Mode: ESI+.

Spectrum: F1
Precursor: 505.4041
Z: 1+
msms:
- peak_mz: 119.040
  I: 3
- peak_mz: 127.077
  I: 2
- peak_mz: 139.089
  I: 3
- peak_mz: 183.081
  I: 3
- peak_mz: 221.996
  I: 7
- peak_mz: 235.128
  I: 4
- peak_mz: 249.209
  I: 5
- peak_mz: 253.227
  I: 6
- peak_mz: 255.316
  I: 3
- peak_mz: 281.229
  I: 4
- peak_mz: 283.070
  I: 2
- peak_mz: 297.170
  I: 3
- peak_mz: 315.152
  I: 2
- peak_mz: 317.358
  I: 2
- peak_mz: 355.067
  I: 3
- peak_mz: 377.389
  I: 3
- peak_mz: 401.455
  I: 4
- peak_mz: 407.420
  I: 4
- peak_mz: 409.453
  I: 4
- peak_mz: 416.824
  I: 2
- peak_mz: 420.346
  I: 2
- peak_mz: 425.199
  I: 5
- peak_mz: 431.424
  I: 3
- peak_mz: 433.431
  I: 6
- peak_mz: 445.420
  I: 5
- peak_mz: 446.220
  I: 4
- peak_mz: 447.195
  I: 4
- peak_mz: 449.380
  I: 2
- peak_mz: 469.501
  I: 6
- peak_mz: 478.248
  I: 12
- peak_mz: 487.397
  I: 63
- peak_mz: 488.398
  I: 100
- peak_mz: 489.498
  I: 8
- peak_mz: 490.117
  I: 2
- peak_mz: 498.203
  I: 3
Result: Ion formula probably C30H53N2O4+. Eluted at 4638 s.

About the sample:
Species: Mus musculus
Acquired on: LTQ Orbitrap Velos
Preparation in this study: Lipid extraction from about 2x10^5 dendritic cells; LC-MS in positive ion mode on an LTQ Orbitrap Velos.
Sample metadata: material: dendritic cells; method: lipidomics, positive mode, LTQ Orbitrap Velos; treatment: West Nile virus wild type (WNV-NY); time: 8 h
Study: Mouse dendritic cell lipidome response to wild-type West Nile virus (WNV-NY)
